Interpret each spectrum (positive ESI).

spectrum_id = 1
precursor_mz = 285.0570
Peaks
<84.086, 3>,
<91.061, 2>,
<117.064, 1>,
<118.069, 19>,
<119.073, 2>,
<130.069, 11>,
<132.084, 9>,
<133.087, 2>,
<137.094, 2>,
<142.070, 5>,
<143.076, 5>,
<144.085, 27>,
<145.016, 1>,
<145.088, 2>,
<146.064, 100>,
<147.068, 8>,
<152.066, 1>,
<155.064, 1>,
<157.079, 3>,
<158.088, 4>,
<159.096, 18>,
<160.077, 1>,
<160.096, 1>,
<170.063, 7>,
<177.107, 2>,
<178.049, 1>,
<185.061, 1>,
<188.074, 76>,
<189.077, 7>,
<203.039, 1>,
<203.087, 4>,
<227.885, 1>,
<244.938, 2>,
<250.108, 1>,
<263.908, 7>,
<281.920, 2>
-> The ion is C11H13N2O5S+. Eluted at 61 s.

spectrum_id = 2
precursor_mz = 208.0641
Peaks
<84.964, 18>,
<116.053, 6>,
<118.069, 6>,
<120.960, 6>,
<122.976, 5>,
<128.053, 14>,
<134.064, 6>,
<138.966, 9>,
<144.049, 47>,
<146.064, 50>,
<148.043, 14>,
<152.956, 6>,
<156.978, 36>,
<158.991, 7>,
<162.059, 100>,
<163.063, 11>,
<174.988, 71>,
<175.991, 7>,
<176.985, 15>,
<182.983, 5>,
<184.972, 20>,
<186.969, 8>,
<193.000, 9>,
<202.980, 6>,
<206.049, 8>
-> Probably not a sample metabolite as such: calcium adduct ion, CaC7H15NO2Na+. Eluted at 80 s.

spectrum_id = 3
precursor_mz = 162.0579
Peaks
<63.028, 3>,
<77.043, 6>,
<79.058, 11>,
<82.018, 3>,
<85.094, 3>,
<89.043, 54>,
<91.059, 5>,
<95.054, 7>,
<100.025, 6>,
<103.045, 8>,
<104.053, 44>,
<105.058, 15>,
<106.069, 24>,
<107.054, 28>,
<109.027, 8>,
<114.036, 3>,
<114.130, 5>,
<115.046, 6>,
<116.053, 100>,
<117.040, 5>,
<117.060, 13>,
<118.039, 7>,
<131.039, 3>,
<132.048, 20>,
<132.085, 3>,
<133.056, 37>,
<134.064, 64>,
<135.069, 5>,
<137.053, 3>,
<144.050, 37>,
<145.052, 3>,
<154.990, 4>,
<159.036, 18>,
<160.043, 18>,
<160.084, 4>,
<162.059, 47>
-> Ion C6H12NO2S+, likely [M+H]+ of C6H11NO2S; structure open. Eluted at 40 s.
Peaks:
- m/z 77.043 C3H9S+ (C3H3NO2 lost)
- m/z 89.043 C4H9S+ (C2H3NO2 lost)
- m/z 91.059 C4H11S+ (C2HNO2 lost)
- m/z 104.053 C4H10NS+ (C2H2O2 lost)
- m/z 106.069 C4H12NS+ (C2O2 lost)
- m/z 107.054 C4H11OS+ (C2HNO lost)
- m/z 116.053 C5H10NS+ (CH2O2 lost)
- m/z 132.048 C5H10NOS+ (CH2O lost)
- m/z 134.064 C5H12NOS+ (CO lost)
- m/z 162.059 C6H12NO2S+ precursor

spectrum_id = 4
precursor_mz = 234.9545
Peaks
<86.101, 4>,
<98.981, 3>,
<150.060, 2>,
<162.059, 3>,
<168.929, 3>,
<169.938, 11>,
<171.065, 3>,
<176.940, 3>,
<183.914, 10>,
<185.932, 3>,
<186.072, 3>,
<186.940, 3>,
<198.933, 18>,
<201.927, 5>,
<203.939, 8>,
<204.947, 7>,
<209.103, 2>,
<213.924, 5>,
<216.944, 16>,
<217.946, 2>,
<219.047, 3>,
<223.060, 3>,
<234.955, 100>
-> Reads as inorganic or metal-containing ion. Eluted at 81 s.

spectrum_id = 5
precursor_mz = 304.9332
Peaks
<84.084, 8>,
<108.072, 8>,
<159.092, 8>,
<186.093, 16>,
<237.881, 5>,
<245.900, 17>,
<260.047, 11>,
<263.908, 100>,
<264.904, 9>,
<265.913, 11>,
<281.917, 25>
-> Reads as inorganic or metal-containing ion. Eluted at 89 s.

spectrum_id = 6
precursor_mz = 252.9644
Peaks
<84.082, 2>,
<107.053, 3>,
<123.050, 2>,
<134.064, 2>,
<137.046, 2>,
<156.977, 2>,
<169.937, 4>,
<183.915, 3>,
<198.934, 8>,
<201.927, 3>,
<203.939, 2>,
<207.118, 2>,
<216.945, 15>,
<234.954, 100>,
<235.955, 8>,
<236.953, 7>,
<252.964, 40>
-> Reads as inorganic or metal-containing ion. Eluted at 79 s.

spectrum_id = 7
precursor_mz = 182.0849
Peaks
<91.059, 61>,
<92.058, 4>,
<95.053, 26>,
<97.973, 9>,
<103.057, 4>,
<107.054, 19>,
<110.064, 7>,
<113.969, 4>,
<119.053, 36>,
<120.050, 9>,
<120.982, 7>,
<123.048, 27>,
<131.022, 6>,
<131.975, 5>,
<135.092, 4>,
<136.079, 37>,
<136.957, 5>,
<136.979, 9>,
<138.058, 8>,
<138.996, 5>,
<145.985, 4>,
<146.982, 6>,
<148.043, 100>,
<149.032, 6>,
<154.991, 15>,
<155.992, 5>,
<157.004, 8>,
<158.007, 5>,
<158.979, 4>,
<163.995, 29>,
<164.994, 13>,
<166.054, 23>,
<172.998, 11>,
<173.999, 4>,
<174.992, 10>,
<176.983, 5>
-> Precursor loses CH2O2 to 136.079. Ranked ion formulas (unconfirmed): C6H16NO3S+ 0.73. If right, neutral C6H15NO3S, [M+H]+. Assuming C6H16NO3S+: peaks explained: 166.054 C5H12NO3S+, 148.043 C5H10NO2S+, 138.058 C4H12NO2S+, 136.079 C5H14NOS+, 123.048 C4H11O2S+, 120.050 C4H10NOS+, 119.053 C5H11OS+, 107.054 C4H11OS+, 91.059 C4H11S+. Eluted at 35 s.

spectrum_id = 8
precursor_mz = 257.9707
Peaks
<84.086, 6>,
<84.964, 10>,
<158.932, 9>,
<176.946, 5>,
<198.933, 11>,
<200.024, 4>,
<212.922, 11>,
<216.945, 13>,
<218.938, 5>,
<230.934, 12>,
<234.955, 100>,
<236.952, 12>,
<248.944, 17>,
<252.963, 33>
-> Reads as inorganic or metal-containing ion. Eluted at 88 s.

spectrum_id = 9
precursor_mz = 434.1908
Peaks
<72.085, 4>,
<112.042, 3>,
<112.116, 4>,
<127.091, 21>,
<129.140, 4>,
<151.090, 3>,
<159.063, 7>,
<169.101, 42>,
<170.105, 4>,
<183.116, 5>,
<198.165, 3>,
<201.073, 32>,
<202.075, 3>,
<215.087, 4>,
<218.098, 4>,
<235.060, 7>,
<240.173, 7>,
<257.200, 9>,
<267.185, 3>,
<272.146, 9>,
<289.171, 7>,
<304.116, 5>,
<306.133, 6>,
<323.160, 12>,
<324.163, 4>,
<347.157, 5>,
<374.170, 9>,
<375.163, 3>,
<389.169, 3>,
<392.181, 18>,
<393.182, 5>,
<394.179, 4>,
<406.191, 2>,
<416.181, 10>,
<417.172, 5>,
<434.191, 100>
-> Ion C17H32N5O4S2+, likely [M+H]+ of C17H31N5O4S2; structure open. Likely class: Carboxylic acids and derivatives. Eluted at 50 s.
Peaks:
- m/z 129.140 C7H17N2+
- m/z 169.101 C13H13+
- m/z 183.116 C14H15+
- m/z 240.173 C12H22N3O2+ (C5H10N2O2S2 lost)
- m/z 289.171 C12H25N4O2S+ (C5H7NO2S lost)
- m/z 306.133 C12H24N3O2S2+ (C5H8N2O2 lost)
- m/z 323.160 C12H27N4O2S2+ (C5H5NO2 lost)
- m/z 374.170 C15H28N5O2S2+ (C2H4O2 lost)
- m/z 389.169 C16H29N4O3S2+ (CH3NO lost)
- m/z 392.181 C15H30N5O3S2+ (C2H2O lost)
- m/z 416.181 C17H30N5O3S2+ (H2O lost)
- m/z 434.191 C17H32N5O4S2+ precursor

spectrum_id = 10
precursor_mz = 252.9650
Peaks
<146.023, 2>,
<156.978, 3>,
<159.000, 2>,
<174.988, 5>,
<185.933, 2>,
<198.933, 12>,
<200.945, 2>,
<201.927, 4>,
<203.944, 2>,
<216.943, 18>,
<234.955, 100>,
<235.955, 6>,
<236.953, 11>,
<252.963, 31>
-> Reads as inorganic or metal-containing ion. Eluted at 80 s.

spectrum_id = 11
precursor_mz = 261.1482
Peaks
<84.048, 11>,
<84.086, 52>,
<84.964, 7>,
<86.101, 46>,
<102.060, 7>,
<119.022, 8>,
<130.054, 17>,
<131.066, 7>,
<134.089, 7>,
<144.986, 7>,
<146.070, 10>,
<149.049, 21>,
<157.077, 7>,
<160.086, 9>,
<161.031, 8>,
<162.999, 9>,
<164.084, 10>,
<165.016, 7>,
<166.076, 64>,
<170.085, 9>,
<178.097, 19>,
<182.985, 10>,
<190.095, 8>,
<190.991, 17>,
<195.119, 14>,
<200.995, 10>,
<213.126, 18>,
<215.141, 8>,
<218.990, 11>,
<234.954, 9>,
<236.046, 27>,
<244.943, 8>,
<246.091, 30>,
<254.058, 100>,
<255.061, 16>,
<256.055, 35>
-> Best ion formula, uncertain: C11H21N2O5+. A better scan would help confirm this. Much of the strong signal is not assigned to this ion. Eluted at 36 s.

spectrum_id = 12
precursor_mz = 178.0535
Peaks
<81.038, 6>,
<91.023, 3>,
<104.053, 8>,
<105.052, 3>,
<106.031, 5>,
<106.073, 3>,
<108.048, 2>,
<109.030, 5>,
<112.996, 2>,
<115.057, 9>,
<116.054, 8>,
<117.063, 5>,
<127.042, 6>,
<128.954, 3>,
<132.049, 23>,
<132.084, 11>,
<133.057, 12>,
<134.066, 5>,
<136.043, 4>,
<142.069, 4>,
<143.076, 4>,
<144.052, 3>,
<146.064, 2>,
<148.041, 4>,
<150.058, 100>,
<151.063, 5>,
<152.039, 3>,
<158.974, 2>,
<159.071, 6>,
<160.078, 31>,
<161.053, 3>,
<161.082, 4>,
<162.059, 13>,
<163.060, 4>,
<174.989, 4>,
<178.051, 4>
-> Tentatively N-formyl-l-methionine, CSCCC(NC=O)C(=O)O (C6H11NO3S, [M+H]+). Eluted at 44 s.
Peaks:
- m/z 104.053 C4H10NS+ (C2H2O3 lost)
- m/z 106.031 C6H4NO+ (H8O2S lost)
- m/z 109.030 C6H5O2+ (H7NOS lost)
- m/z 116.054 C5H10NS+ (CH2O3 lost)
- m/z 132.049 C5H10NOS+ (CH2O2 lost)
- m/z 134.066 C5H12NOS+ (CO2 lost)
- m/z 136.043 C4H10NO2S+ (C2H2O lost)
- m/z 150.058 C5H12NO2S+ (CO lost)
Possible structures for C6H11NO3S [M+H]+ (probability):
- N-formyl-l-methionine, CSCCC(NC=O)C(=O)O, p=0.60
- not listed, p=0.40

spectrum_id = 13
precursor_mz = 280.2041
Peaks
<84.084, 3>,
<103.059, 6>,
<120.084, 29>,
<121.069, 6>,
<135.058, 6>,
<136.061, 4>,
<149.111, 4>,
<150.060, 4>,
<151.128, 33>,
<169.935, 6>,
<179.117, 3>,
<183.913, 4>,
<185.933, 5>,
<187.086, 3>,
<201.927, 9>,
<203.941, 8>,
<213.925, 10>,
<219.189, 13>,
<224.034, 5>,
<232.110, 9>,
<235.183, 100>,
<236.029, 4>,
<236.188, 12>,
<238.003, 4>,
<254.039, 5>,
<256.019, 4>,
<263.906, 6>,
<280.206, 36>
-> Best ion formula, uncertain: C15H26N3O2+. Eluted at 52 s.
Peaks:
- m/z 135.058 C7H7N2O+ (C8H19NO lost)
- m/z 235.183 C14H23N2O+ (CH3NO lost)
- m/z 280.206 C15H26N3O2+ precursor

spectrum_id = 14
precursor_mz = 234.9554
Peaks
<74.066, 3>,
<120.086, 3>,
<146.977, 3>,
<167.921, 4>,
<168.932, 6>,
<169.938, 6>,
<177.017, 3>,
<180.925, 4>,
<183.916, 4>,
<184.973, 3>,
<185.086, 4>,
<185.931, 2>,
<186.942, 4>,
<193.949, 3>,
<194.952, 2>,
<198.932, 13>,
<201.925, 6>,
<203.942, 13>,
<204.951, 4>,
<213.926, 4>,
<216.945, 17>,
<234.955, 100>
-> Reads as inorganic or metal-containing ion. Eluted at 79 s.

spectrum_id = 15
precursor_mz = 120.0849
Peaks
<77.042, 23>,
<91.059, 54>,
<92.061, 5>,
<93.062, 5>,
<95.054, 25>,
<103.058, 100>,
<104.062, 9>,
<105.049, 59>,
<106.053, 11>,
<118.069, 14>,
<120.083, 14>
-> Best ion formula, uncertain: C5H14NS+. This spectrum alone may not be enough to confirm it. Eluted at 47 s.
Peaks:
- m/z 77.042 C3H9S+ (C2H5N lost)
- m/z 91.059 C4H11S+ (CH3N lost)
- m/z 103.058 C5H11S+ (NH3 lost)
- m/z 120.083 C5H14NS+ precursor

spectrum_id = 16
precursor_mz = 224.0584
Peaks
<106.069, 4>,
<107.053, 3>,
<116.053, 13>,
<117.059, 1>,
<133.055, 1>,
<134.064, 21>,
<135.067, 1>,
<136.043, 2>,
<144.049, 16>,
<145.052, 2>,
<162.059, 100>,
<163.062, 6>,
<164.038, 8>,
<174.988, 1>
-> Ranked ion formulas (unconfirmed): C7H14NO5S+ 0.63. If right, neutral C7H13NO5S, [M+H]+. Assuming C7H14NO5S+: assigned ions: 164.038 C5H10NO3S+, 162.059 C6H12NO2S+, 144.049 C6H10NOS+, 134.064 C5H12NOS+, 116.053 C5H10NS+. Eluted at 44 s.

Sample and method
Organism or sample type: Mus musculus
MS platform: impact
This injection: extract: 50% methanol; time: day 35 post-infection; latitude and longitude as deposited: 32.84 N, 117.26 W; method: LC-MS C18 positive ESI, maXis Impact; health: Chagas disease (infected); treatment: Trypanosoma cruzi infection (CL+Luc); material: feces; infection phase: post
Tags: Chagas, fecal, Trypanosoma cruzi
